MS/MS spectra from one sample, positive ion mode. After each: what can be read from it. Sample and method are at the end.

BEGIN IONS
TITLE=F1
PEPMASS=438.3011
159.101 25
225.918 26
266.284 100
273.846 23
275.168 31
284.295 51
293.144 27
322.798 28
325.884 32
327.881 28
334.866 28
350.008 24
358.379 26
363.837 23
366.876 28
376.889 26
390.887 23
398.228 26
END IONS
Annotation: Composition C21H45NO6P+; not identified further. This scan alone may not settle the call. Some main peaks are unassigned, so the spectrum may be mixed. Eluted at 6.4 min.

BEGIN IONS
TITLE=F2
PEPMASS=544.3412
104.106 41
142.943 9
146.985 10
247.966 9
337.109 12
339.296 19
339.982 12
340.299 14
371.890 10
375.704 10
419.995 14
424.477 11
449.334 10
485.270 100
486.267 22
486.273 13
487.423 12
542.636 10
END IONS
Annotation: Ion formula probably C26H52NNaO7P+. Some main peaks are unassigned, so the spectrum may be mixed. Eluted at 6.4 min.

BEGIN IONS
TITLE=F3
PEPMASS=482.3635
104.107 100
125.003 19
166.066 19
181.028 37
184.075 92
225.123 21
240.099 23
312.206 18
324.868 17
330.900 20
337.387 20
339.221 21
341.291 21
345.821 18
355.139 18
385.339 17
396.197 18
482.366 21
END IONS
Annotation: Ion formula probably C24H53NO6P+. This ion alone may not settle the call. Eluted at 6.5 min.

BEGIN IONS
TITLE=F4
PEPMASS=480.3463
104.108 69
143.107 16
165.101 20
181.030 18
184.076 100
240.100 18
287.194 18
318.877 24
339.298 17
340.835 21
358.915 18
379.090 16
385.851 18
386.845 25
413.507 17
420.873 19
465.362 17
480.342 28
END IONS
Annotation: Ion formula probably C24H51NO6P+. This scan alone may not settle the call. Some main peaks are unassigned, so the spectrum may be mixed. Eluted at 6.5 min.

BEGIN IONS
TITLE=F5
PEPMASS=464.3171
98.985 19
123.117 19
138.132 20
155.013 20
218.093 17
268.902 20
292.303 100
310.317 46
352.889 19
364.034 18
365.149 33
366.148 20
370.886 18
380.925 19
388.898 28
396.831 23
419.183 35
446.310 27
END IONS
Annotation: Ion formula probably C23H47NO6P+. Some main peaks are unassigned, so the spectrum may be mixed. Eluted at 6.5 min.

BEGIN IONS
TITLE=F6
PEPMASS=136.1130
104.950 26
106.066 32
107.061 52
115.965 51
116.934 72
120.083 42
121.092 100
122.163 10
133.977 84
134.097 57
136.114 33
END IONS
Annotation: Composition C9H14N+; not identified further. Some main peaks are unassigned, so the spectrum may be mixed. Eluted at 6.6 min.

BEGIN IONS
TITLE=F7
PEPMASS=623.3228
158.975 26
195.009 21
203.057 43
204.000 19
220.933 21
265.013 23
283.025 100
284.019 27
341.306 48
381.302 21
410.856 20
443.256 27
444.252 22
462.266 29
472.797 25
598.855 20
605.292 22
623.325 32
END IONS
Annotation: Ion formula probably C27H53NaO12P+. Eluted at 6.7 min.

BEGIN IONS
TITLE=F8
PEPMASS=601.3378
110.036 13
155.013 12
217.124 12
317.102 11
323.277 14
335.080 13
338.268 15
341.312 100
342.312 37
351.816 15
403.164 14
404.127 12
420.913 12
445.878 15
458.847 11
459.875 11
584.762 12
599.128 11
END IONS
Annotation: Ion formula probably C27H54O12P+. This scan alone may not settle the call. Eluted at 6.7 min.

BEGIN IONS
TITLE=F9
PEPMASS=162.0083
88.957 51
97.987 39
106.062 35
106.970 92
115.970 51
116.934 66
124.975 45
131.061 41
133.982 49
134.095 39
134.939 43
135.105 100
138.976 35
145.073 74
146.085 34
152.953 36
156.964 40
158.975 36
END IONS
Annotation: Likely inorganic or metal-containing ion. Eluted at 6.7 min.

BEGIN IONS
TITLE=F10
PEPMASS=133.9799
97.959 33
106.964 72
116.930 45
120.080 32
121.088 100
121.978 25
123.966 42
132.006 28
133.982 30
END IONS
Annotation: Likely inorganic or metal-containing ion. This scan alone may not settle the call. Eluted at 6.7 min.

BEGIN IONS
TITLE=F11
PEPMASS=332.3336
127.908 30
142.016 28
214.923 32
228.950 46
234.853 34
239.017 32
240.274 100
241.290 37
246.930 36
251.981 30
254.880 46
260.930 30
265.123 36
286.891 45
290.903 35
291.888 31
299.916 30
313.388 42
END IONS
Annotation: Ion formula probably C23H42N+. Some main peaks are unassigned, so the spectrum may be mixed. Eluted at 6.7 min.

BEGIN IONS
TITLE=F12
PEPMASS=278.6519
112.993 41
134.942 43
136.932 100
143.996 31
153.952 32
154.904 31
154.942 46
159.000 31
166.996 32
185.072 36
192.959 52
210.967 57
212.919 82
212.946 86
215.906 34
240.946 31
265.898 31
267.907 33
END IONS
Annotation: Likely inorganic or metal-containing ion. Eluted at 6.8 min.

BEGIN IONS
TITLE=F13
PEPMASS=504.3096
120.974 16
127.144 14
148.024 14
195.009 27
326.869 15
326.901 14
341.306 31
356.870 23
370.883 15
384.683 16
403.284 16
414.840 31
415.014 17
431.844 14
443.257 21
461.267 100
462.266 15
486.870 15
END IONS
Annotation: Tentatively the lipid LPE 18:0 (C23H48NO7P, [M+Na]+). Some main peaks are unassigned, so the spectrum may be mixed. Eluted at 6.8 min.

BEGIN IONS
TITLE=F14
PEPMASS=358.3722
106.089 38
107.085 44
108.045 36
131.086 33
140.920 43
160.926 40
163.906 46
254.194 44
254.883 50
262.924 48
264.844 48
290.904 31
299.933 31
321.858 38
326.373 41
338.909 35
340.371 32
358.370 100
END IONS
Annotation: Ion formula probably C22H48NO2+. This scan alone may not settle the call. Some main peaks are unassigned, so the spectrum may be mixed. Eluted at 6.9 min.

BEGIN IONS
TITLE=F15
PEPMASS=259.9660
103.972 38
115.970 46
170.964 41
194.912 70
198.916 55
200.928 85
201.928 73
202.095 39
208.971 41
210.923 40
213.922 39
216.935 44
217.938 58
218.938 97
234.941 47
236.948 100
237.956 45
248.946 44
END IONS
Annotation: Likely inorganic or metal-containing ion. Eluted at 6.9 min.

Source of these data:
Species: Homo sapiens
Acquired on: maXis
Preparation in this study: Mucus samples analysed by UPLC-MS/MS on a maXis QTOF instrument.
Run details: material: lung mucus (sputum)
Project: CF sinusitis samples
Keywords: cystic fibrosis, sinusitis, sputum
Repository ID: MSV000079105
